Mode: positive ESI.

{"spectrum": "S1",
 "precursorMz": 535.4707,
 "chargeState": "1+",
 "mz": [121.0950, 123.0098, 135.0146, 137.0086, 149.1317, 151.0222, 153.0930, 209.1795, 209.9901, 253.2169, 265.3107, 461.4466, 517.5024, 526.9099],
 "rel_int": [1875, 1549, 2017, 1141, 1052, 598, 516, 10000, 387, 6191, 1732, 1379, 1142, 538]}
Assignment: Composition C34H63O4+; not identified further. This scan alone may not settle the call. Some main peaks are unassigned, so the spectrum may be mixed. Elutes at 18.0 min.

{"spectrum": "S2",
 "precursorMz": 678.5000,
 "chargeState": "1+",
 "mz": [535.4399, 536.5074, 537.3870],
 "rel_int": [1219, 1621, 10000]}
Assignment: Reads as inorganic or metal-containing ion. This scan alone may not settle the call. Elutes at 18.0 min.

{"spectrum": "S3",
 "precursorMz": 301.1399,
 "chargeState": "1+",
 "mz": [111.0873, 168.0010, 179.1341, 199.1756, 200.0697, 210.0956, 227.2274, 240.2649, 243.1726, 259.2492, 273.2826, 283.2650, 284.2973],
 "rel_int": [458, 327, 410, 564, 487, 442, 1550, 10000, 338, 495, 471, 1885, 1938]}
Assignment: Composition C16H22NaO4+; not identified further. Another ion of the same compound would help confirm this. Some main peaks are unassigned, so the spectrum may be mixed. Elutes at 18.1 min.

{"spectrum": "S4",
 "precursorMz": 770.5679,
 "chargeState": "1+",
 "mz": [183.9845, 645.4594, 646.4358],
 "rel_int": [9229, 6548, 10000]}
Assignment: Best ion formula, uncertain: C43H81NO8P+. This scan alone may not settle the call. Some main peaks are unassigned, so the spectrum may be mixed. Elutes at 18.2 min.

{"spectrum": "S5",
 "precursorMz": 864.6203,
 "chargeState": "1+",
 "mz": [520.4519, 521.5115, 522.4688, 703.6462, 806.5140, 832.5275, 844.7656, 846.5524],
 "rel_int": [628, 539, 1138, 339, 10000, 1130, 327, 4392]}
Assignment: Best ion formula, uncertain: C46H88NO13+. What was isolated is the M+2 isotope of that ion. Elutes at 18.3 min.

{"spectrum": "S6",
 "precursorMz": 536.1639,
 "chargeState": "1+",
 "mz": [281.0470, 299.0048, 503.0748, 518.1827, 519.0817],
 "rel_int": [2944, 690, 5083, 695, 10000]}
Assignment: Reads as siloxane background ion. This scan alone may not settle the call. Elutes at 18.4 min.

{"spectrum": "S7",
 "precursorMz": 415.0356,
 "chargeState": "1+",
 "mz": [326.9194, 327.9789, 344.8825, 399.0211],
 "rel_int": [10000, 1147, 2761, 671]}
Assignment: Reads as inorganic or metal-containing ion. Elutes at 18.4 min.

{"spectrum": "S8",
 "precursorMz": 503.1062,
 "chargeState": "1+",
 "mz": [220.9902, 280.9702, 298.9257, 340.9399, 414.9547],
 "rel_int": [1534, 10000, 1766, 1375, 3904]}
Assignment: Reads as inorganic or metal-containing ion. Elutes at 18.5 min.

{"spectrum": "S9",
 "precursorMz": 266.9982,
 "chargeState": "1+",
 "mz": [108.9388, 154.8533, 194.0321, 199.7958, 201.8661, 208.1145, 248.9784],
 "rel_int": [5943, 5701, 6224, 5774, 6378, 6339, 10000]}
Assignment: Reads as inorganic or metal-containing ion. Elutes at 18.5 min.

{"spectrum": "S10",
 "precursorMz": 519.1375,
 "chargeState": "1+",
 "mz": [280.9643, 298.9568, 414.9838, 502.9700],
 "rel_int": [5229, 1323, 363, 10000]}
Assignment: Reads as siloxane background ion. This scan alone may not settle the call. Elutes at 18.5 min.

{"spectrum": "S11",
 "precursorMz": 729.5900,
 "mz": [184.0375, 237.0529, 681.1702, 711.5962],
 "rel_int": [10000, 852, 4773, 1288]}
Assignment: C41H82N2O6P+; most likely C41H81N2O6P as [M+H]+. No structure assigned. Elutes at 18.5 min.
Fragment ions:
- 237.0529 C8H14O6P+
- 184.0375 C4H11NO5P+

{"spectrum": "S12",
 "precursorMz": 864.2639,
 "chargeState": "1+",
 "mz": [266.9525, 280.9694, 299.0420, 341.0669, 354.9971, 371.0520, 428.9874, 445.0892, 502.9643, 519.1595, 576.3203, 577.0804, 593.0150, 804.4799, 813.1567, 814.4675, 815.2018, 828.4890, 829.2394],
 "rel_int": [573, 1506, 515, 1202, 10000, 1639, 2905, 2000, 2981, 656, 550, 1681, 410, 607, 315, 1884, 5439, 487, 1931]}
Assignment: Reads as siloxane background ion. This scan alone may not settle the call. Elutes at 18.7 min.

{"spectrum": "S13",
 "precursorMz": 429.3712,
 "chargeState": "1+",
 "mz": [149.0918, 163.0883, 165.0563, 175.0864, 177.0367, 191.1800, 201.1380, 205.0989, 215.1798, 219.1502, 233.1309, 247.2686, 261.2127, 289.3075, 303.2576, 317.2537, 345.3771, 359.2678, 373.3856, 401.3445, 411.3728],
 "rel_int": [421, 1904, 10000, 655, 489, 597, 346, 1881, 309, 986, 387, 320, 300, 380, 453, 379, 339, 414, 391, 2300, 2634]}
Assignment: Composition C29H49O2+; not identified further. This scan alone may not settle the call. Some main peaks are unassigned, so the spectrum may be mixed. Elutes at 18.8 min.

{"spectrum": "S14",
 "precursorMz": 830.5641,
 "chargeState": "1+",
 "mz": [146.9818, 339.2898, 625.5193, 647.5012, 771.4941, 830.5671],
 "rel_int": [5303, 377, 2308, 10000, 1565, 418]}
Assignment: C46H82NNaO8P+; most likely C46H82NO8P as [M+Na]+. No structure assigned. Elutes at 18.8 min.
Fragment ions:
- 830.5671 precursor
- 771.4941 C43H73NaO8P+ loss of C3H9N
- 625.5193 C41H69O4+
- 146.9818 C2H5NaO4P+

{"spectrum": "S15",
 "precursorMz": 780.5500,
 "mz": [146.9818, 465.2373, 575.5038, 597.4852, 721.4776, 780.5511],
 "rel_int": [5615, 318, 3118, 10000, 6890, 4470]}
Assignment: C42H80NNaO8P+; most likely C42H80NO8P as [M+Na]+. No structure assigned. Elutes at 18.8 min.
Fragment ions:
- 780.5511 precursor
- 721.4776 C39H71NaO8P+ loss of C3H9N
- 575.5038 C37H67O4+
- 146.9818 C2H5NaO4P+

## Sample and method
Mass spectrometer: LTQ Velos ETD
Sample: method: LC-MS/MS lipidomics positive mode; run type: pooled QC
Study: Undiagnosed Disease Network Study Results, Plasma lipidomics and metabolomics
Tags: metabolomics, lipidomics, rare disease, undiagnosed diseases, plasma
